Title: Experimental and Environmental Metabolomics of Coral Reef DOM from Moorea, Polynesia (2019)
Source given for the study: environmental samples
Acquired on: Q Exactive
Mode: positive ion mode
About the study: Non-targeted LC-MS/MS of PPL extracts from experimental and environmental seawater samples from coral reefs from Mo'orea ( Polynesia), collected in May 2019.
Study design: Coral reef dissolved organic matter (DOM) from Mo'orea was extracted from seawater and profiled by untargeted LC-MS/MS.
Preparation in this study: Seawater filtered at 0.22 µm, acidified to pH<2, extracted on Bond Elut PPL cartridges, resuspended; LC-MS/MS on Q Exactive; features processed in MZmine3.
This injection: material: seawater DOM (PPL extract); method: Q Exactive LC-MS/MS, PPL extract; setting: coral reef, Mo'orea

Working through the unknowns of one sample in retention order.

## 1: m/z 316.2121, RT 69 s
(316.216 470); (128.107 32)
(123.117 227) (C9H15+); (115.039 45) (C5H7O3+)
(102.091 999) (C5H12NO+); (87.044 81) (C4H7O2+)
(84.081 51) (C5H10N+); (81.070 64) (C6H9+)
Interpretation: Likely formula C16H29NO5 ([M+H]+, ion C16H30NO5+).

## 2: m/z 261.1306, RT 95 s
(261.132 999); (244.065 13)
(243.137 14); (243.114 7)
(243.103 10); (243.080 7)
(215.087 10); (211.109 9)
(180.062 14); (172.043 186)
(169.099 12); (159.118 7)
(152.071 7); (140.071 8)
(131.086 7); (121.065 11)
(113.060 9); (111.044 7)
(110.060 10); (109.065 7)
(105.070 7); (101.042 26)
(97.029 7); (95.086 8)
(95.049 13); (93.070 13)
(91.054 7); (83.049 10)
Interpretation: Ion formula C10H22NaO6+; adduct and structure open. This ion alone may not settle the call.

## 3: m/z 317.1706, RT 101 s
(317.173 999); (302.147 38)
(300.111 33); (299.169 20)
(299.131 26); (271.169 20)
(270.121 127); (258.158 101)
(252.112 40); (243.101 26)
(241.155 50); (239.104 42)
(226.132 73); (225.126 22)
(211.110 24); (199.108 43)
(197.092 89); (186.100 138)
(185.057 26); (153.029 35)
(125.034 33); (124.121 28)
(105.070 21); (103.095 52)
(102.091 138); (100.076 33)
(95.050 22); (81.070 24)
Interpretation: Fragments with one fitting formula: 125.034 C5H5N2O2+, 105.070 C8H9+, 102.091 C5H12NO+, 100.076 C5H10NO+, 95.050 C6H7O+, 81.070 C6H9+. Tentative formulas, best first: C14H25N2O6+, score 0.22.

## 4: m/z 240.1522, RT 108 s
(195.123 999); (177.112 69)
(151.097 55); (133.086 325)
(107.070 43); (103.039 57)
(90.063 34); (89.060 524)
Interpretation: Likely pentaethylene glycol, OCCOCCOCCOCCOCCO (C10H22O6, [M+H]+). Class: Organooxygen compounds. What was isolated is the M+1 isotope of that ion.

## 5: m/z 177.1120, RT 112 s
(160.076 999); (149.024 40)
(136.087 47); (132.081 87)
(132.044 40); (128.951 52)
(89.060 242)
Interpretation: Likely formula C8H16O4 ([M+H]+, ion C8H17O4+). Much of the strong signal is not assigned to this ion.

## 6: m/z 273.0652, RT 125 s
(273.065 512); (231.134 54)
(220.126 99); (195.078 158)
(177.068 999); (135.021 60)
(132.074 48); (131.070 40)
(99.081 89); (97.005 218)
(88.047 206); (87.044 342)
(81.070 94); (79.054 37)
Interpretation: Tentative formulas, best first: C8H19O6P2+, score 0.57. Top candidate: [M+H]+ of C8H18O6P2. If C8H19O6P2+: peaks explained: 177.068 C7H14O3P+, 135.021 C4H8O3P+, 131.070 C6H11O3+, 99.081 C6H11O+, 97.005 CH6O3P+, 87.044 C4H7O2+, 81.070 C6H9+.

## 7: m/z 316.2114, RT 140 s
(316.215 274) (precursor); (263.150 47)
(175.097 246) (C8H15O4+); (131.070 60) (C6H11O3+)
(123.117 131) (C9H15+); (102.091 597) (C5H12NO+)
(89.060 38); (87.044 999) (C4H7O2+)
(84.081 31); (81.070 41) (C6H9+)
Interpretation: Likely formula C16H29NO5 ([M+H]+, ion C16H30NO5+).
Possible structures for C16H29NO5 [M+H]+ (probability): COC(=O)CCC(=O)OCCN1C(C)(C)CC(O)CC1(C)C, p=20% | CC1(C)CC(OC(=O)CCCC(=O)O)CC(C)(C)N1CCO (in silico), p=10% | other, p=70%

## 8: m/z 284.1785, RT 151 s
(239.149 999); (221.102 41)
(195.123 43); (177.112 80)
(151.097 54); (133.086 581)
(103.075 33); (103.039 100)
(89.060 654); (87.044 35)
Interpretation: Likely Hexaethylene glycol, OCCOCCOCCOCCOCCOCCO (C12H26O7, [M+H]+). What was isolated is the M+1 isotope of that ion.
